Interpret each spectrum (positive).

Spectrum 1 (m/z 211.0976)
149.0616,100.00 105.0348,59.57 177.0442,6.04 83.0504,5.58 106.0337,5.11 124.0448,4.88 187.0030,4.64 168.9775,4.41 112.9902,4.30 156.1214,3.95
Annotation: Tentative composition C11H15O4+. This scan alone may not settle the call. Much of the strong signal is not assigned to this ion. Observed at 4.2 min.

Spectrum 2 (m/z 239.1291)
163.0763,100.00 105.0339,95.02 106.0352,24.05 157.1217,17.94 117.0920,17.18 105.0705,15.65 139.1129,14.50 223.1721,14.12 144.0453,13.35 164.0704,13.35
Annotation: C13H19O4+; most likely C13H18O4 as [M+H]+. No structure assigned. Class: Benzene and substituted derivatives. Observed at 4.2 min.
Candidates for C13H18O4 [M+H]+, with the chance of each: 1-(2-hydroxypropoxy)propan-2-yl benzoate, CC(O)COCC(C)OC(=O)c1ccccc1 (37%); none of these (63%)
Assigned peaks: 105.0339: C7H5O+; 105.0705: C8H9+; 117.0920: C6H13O2+; 139.1129: C9H15O+; 163.0763: C10H11O2+

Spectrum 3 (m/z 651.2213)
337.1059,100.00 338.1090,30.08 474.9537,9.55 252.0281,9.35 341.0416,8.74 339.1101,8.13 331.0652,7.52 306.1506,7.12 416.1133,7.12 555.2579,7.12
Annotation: Tentative composition C36H36NaO10+. This scan alone may not settle the call. Observed at 4.2 min.
Assigned peaks: 337.1059: C18H18NaO5+; 341.0416: C19H10NaO5+

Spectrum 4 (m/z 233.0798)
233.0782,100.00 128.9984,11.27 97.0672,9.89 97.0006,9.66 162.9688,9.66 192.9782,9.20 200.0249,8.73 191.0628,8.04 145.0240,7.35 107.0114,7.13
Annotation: Tentative composition C11H14NaO4+. This scan alone may not settle the call. Observed at 4.3 min.

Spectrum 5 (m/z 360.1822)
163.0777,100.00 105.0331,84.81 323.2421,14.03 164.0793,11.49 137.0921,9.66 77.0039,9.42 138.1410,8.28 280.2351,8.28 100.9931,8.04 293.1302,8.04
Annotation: Tentative composition C20H26NO5+. This scan alone may not settle the call. Much of the strong signal is not assigned to this ion. Observed at 4.4 min.

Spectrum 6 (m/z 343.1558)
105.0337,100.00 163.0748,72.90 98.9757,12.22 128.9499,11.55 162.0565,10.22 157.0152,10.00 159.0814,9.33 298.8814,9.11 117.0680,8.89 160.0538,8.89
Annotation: [M+H]+ of C20H22O5; probably Di(propylene glycol) dibenzoate, CC(COCC(C)OC(=O)c1ccccc1)OC(=O)c1ccccc1 or a near isomer. Observed at 4.4 min.

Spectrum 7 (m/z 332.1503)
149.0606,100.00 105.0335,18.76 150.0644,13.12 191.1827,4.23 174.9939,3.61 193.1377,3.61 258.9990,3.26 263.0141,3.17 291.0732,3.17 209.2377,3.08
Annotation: Ion formula C18H22NO5+; adduct and structure open. This scan alone may not settle the call. Observed at 4.5 min.
Assigned peaks: 105.0335: C7H5O+; 149.0606: C9H9O2+

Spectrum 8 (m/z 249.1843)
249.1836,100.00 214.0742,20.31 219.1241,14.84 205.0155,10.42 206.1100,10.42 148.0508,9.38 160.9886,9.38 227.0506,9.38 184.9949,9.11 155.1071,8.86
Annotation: Tentative composition C14H26NaO2+. This ion alone may not settle the call. Observed at 4.5 min.

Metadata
MS platform: maXis
This injection: run type: blank
Dataset: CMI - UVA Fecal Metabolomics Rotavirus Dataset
